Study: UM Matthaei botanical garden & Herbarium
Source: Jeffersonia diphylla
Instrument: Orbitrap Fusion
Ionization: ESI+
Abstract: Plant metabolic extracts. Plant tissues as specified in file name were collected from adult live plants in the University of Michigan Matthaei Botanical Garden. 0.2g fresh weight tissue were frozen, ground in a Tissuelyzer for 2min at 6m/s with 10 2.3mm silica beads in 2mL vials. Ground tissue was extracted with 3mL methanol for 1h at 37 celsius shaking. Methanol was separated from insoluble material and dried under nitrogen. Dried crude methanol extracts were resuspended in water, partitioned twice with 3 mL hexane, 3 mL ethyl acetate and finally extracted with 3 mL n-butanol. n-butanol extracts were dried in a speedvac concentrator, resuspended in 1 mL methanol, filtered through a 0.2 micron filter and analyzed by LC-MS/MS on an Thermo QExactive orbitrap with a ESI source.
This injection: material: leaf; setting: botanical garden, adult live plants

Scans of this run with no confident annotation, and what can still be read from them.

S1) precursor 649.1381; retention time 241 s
185.042  4;
325.030  3;
329.085  5 <C12H18NaO9+>;
347.095  100 <C12H20NaO10+>;
487.087  15;
649.137  77 <C27H30NaO17+ precursor>
Call: Likely Quercetin 3-O-sophoroside, O=c1c(OC2OC(CO)C(O)C(O)C2OC2OC(CO)C(O)C(O)C2O)c(-c2ccc(O)c(O)c2)oc2cc(O)cc(O)c12 or a close isomer (C27H30O17, [M+Na]+).

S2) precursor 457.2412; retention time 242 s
82.907  2;
89.061  4 <C4H9O2+>;
97.029  2 <C5H5O2+>;
109.029  1 <C6H5O2+>;
109.102  1 <C8H13+>;
127.039  1 <C6H7O3+>;
130.134  1;
133.101  1;
179.034  11 <C9H7O4+>;
191.143  2 <C13H19O+>;
201.039  2 <C8H9O6+>;
203.054  2;
230.830  1;
277.179  8 <C15H26NaO3+ (loss of C6H12O6)>;
279.193  18 <C15H28NaO3+ (loss of C6H10O6)>;
314.149  1;
421.165  1;
457.243  100 <C21H38NaO9+ precursor>
Call: C21H38NaO9+; most likely C21H38O9 as [M+Na]+. No structure assigned. A better scan would help confirm this.

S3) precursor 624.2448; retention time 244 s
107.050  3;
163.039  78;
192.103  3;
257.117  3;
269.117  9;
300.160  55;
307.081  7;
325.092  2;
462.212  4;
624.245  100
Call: Candidate ion formulas, none certain: C33H38NO11+ (95% of fragment height); C26H43NO14P+ (97% of fragment height). If C33H38NO11+: main product ions: 462.212 C24H32NO8+, 307.081 C15H15O7+, 300.160 C18H22NO3+, 269.117 C17H17O3+, 163.039 C9H7O3+.

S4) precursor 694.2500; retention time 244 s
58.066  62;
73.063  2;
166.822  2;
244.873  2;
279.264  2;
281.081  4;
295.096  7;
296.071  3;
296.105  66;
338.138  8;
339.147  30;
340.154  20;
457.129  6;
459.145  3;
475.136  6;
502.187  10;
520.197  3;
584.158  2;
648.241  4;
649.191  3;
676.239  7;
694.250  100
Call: Candidate ion formulas, none certain: C36H40NO13+ (86% of fragment height). Top candidate: [M+H]+ of C36H39NO13. If C36H40NO13+: fragment formulas: 676.239 C36H38NO12+, 649.191 C34H33O13+, 648.241 C35H38NO11+, 520.197 C29H30NO8+, 502.187 C29H28NO7+, 459.145 C27H23O7+, 457.129 C27H21O7+, 340.154 C20H22NO4+, 338.138 C20H20NO4+, 295.096 C18H15O4+, 281.081 C17H13O4+, 58.066 C3H8N+.

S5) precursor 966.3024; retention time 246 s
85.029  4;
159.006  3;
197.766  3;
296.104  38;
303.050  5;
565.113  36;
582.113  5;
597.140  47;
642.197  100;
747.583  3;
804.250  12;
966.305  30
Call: Neutral losses: C6H10O5 to 804.250, C12H20O10 to 642.197.

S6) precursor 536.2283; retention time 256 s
58.066  27 <C3H8N+>;
167.070  2 <C9H11O3+>;
191.070  26 <C11H11O3+>;
192.078  3;
207.065  3 <C11H11O4+>;
209.081  2 <C11H13O4+>;
249.055  1;
253.086  4 <C16H13O3+>;
263.070  4 <C17H11O3+>;
265.086  7 <C17H13O3+>;
267.101  1 <C17H15O3+>;
277.086  2 <C18H13O3+>;
281.081  35 <C17H13O4+>;
282.089  3;
283.096  4 <C17H15O4+>;
295.096  2 <C18H15O4+>;
326.138  4 <C19H20NO4+>;
461.159  4 <C27H25O7+ (loss of C3H9NO)>;
473.160  16 <C28H25O7+ (loss of C2H9NO)>;
475.178  2 <C28H27O7+ (loss of C2H7NO)>;
491.170  5 <C28H27O8+ (loss of C2H7N)>;
536.228  100 <C30H34NO8+ precursor>
Call: Best ion formula, uncertain: C30H34NO8+.

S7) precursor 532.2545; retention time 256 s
71.050  1;
85.029  1;
97.029  1;
107.050  2 <C7H7O+>;
109.029  1 <C6H5O2+>;
127.039  2 <C6H7O3+>;
145.065  1;
175.075  1;
192.102  2 <C11H14NO2+>;
215.091  2 <C10H15O5+>;
237.092  1;
257.117  3 <C16H17O3+>;
269.117  11 <C17H17O3+>;
271.134  1;
300.160  29 <C18H22NO3+>;
532.255  100 <C28H38NO9+ precursor>
Call: C28H38NO9+; most likely C28H37NO9 as [M+H]+. No structure assigned.

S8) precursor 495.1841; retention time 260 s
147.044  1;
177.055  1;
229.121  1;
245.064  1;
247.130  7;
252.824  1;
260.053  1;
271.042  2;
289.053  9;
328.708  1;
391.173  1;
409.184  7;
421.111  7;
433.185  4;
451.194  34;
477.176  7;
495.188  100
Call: Candidate ion formulas, none certain: C22H32NaO11+ (88% of fragment height). Top candidate: [M+Na]+ of C22H32O11. If C22H32NaO11+: fragment formulas: 477.176 C22H30NaO10+, 451.194 C21H32NaO9+, 433.185 C21H30NaO8+, 421.111 C18H22NaO10+, 409.184 C19H30NaO8+, 289.053 C9H14NaO9+, 271.042 C9H12NaO8+, 247.130 C13H20NaO3+, 245.064 C8H14NaO7+. Neutral losses: H2O to 477.176, CO2 to 451.194, C3H2O3 to 409.184.

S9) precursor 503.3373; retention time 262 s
85.029  5 <C4H5O2+>;
137.060  100 <C8H9O2+>;
161.060  21 <C10H9O2+>;
175.076  44 <C11H11O2+>;
187.076  14 <C12H11O2+>;
189.164  5;
199.076  9 <C13H11O2+>;
207.175  4 <C14H23O+>;
243.138  6 <C16H19O2+>;
251.107  10 <C17H15O2+>;
261.149  9 <C16H21O3+>;
279.102  25;
291.101  16;
311.128  59;
323.128  33;
426.314  5;
431.295  5 <C30H39O2+ (loss of H8O4)>;
449.304  10 <C30H41O3+ (loss of 3 H2O)>;
455.317  8 <C29H43O4+ (loss of CH4O2)>;
467.315  14 <C30H43O4+ (loss of 2 H2O)>;
485.326  14 <C30H45O5+ (loss of H2O)>;
503.337  16 <C30H47O6+ precursor>
Call: Best ion formula, uncertain: C30H47O6+.

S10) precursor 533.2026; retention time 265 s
85.029  2;
107.049  4 <C7H7O+>;
161.060  12 <C10H9O2+>;
167.070  100 <C9H11O3+>;
175.076  26 <C11H11O2+>;
177.055  3;
187.075  28 <C12H11O2+>;
189.091  3;
191.070  12 <C11H11O3+>;
199.076  9 <C13H11O2+>;
209.081  4 <C11H13O4+>;
281.118  9 <C18H17O3+>;
287.055  11 <C15H11O6+>;
289.086  5 <C19H13O3+>;
293.117  3;
295.060  5 <C17H11O5+>;
309.112  15 <C19H17O4+>;
321.112  15 <C20H17O4+>;
322.121  3;
326.115  3;
341.139  32 <C20H21O5+ (loss of C7H12O6)>;
353.138  16 <C21H21O5+ (loss of C6H12O6)>
Call: Tentatively COc1cc(C2Oc3c(OC)cc(C=CCO)cc3C2COC2OC(CO)C(O)C(O)C2O)cc(OC)c1O or a related isomer (C27H34O12, [M+H-H2O]+).

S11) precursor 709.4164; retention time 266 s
95.086  8 <C7H11+>;
149.133  15;
177.164  10 <C13H21+>;
189.164  11;
201.128  20 <C14H17O+>;
207.175  9 <C14H23O+>;
215.144  8 <C15H19O+>;
261.149  13 <C16H21O3+>;
403.300  23;
415.300  9;
421.310  47 <C29H41O2+>;
433.311  24;
439.321  100 <C29H43O3+>;
451.320  24 <C30H43O3+>;
463.322  15;
469.331  8 <C30H45O4+>;
481.332  39 <C31H45O4+>;
493.332  11;
499.342  55 <C31H47O5+>;
511.343  12 <C32H47O5+ (loss of C6H14O7)>;
529.356  11;
601.374  30 <C35H53O8+ (loss of C3H8O4)>
Call: C38H61O12+; most likely C38H60O12 as [M+H]+. No structure assigned.

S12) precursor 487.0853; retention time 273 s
95.086  1 <C7H11+>;
109.101  2 <C8H13+>;
133.102  1;
185.042  14 <C6H10NaO5+>;
215.142  2;
217.159  1;
219.138  1;
227.144  1;
245.154  3;
263.166  1;
295.061  4 <C17H11O5+ (loss of C4H9NaO7)>;
324.025  8 <C15H9NaO7+•>;
325.032  23 <C15H10NaO7+ (loss of C6H10O5)>;
335.094  1;
421.310  2;
423.323  1;
433.309  2;
439.320  3;
451.320  5;
457.332  2;
469.332  8;
487.086  100 <C21H20NaO12+ precursor>
Call: Likely Myricitrin, CC1OC(Oc2c(-c3cc(O)c(O)c(O)c3)oc3cc(O)cc(O)c3c2=O)C(O)C(O)C1O or a close isomer (C21H20O12, [M+Na]+). A better scan would help confirm this.
Ranked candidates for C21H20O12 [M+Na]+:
  Myricitrin, CC1OC(Oc2c(-c3cc(O)c(O)c(O)c3)oc3cc(O)cc(O)c3c2=O)C(O)C(O)C1O 0.37
  something else 0.63

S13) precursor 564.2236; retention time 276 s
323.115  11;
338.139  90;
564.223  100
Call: Candidate ion formulas, none certain: C31H34NO9+ (94% of fragment height).

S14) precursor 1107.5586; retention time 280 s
163.060  9 <C6H11O5+>;
189.164  7;
201.127  7 <C14H17O+>;
203.143  5 <C14H19O+>;
207.174  17 <C14H23O+>;
233.154  5 <C15H21O2+>;
259.081  8 <C11H15O7+>;
295.103  11 <C11H19O9+>;
325.111  5;
395.296  9 <C27H39O2+>;
405.313  6;
417.316  13 <C30H41O+>;
423.326  38 <C29H43O2+>;
435.325  48 <C30H43O2+>;
441.338  18 <C29H45O3+>;
453.337  61 <C30H45O3+>;
471.347  100 <C30H47O4+>;
489.357  75 <C30H49O5+>;
633.397  8;
651.410  20 <C36H59O10+>;
670.362  4;
746.340  4
Call: Tentatively CC1(C)CCC2(C(=O)OC3OC(CO)C(O)C(O)C3O)CCC3(C)C(=CCC4C5(C)CC(O)C(OC6OC(CO)C(O)C(OC7OC(CO)C(O)C(OC8OCC(O)C(O)C8O)C7O)C6O)C(C)(CO)C5CCC43C)C2C1 or a related isomer (C53H86O24, [M+H]+). Likely class: Prenol lipids.

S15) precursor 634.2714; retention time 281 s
85.029  14 <C4H5O2+>;
95.086  9 <C7H11+>;
97.102  7 <C7H13+>;
105.019  9 <C3H5O4+>;
109.101  11 <C8H13+>;
119.086  8 <C9H11+>;
121.102  11;
127.039  21 <C6H7O3+>;
133.101  30;
145.050  8 <C6H9O4+>;
147.117  13;
175.148  91 <C13H19+>;
176.157  8;
203.055  14 <C8H11O6+>;
211.060  9 <C10H11O5+>;
215.055  31 <C9H11O6+>;
225.112  12 <C12H17O4+>;
229.071  30 <C10H13O6+>;
243.087  10 <C11H15O6+>;
271.118  37 <C13H19O6+>;
305.175  13 <C18H25O4+>;
351.180  100 <C19H27O6+>
Call: C28H44NO15+; most likely C28H40O15 as [M+NH4]+. No structure assigned.
